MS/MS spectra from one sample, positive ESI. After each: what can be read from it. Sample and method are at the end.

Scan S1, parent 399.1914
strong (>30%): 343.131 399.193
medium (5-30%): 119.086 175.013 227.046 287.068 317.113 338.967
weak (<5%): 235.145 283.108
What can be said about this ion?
Small ions: 119.086 C9H11+. Candidate ion formulas, none certain: C22H27N2O5+ 0.43. Observed at 0.9 min.

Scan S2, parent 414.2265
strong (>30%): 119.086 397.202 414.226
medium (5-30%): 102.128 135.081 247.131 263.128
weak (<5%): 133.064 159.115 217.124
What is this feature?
Ion C24H32NO5+, likely [M+NH4]+ of C24H28O5; structure open. Observed at 1.0 min.
Annotated peaks: 414.226 C24H32NO5+ precursor | 397.202 C24H29O5+ | 263.128 C15H19O4+ | 135.081 C9H11O+ | 119.086 C9H11+

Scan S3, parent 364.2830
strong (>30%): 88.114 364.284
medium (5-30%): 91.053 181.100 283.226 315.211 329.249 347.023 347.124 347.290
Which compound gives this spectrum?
Best ion formula, uncertain: C22H38NO3+. Observed at 1.0 min.

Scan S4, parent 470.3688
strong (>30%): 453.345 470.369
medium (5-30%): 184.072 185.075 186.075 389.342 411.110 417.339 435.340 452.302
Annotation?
Losses from the precursor: NH3 to 453.345. Observed at 1.0 min.

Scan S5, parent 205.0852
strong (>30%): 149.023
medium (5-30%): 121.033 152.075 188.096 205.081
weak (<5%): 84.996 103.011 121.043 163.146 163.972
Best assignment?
Likely Monobutyl phthalate, CCCCOC(=O)c1ccccc1C(=O)O (C12H14O4, [M+H-H2O]+). Class: Benzene and substituted derivatives. A better scan would help confirm this. Observed at 1.0 min.
Candidates for C12H14O4 [M+H-H2O]+, with the chance of each: Monobutyl phthalate, CCCCOC(=O)c1ccccc1C(=O)O: 74% | not listed: 26%
Annotated peaks: 149.023 C8H5O3+ from *C(=O)c1ccccc1C(=O)O

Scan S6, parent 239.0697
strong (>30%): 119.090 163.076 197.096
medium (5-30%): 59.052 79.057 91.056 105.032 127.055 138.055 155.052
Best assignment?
Best ion formula, uncertain: C15H11O3+. This spectrum alone may not be enough to confirm it. Observed at 1.0 min.

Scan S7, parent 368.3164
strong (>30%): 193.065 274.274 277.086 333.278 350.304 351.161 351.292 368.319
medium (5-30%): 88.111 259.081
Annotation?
Losses from the precursor: H2O + NH3 to 333.278. Small ions: 88.111 C5H14N+. Observed at 1.0 min.

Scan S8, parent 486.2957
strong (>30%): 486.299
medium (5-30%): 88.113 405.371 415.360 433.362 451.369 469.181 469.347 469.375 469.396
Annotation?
Small ions: 88.113 C5H14N+. Observed at 1.0 min.

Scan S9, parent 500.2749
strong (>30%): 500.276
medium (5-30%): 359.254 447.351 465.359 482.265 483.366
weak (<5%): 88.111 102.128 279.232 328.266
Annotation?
Losses from the precursor: H2O to 482.265, C2H8NO4P to 359.254. Small ions: 102.128 C6H16N+. Observed at 1.0 min.

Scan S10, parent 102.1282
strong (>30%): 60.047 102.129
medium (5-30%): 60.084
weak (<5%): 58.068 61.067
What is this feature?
Best ion formula, uncertain: C6H16N+. Observed at 1.1 min.

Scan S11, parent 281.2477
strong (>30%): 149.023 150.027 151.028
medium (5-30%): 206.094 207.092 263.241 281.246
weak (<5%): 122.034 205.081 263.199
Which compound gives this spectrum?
Best ion formula, uncertain: C18H33O2+. Another ion of the same compound would help confirm this. Much of the strong signal is not assigned to this ion. Observed at 1.1 min.

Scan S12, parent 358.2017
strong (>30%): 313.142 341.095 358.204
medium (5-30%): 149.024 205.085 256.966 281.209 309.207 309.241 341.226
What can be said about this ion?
No annotation. Observed at 1.1 min.

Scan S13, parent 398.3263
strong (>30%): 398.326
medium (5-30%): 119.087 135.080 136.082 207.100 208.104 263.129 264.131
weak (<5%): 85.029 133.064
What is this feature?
Small ions: 85.029 C4H5O2+. Observed at 1.1 min.

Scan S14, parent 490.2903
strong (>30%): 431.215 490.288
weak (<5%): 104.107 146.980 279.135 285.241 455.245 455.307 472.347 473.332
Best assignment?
Tentatively the lipid LPC 14:0 (C22H46NO7P, [M+Na]+). Observed at 1.1 min.
Annotated peaks: 490.288 C22H46NNaO7P+ precursor | 431.215 C19H37NaO7P+ | 285.241 C17H33O3+ | 104.107 C5H14NO+

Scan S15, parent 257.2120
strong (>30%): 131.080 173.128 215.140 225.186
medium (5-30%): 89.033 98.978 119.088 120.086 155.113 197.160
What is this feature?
Losses from the precursor: CH4O to 225.186. Observed at 1.1 min.

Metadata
Sample metadata: run type: pooled QC; method: positive mode QTOF lipidomics
Data set: Metabolomics Workbench ST000678 - GNPS - Functional genomics study on Non Alcoholic fatty liver disease (NAFLD)
MassIVE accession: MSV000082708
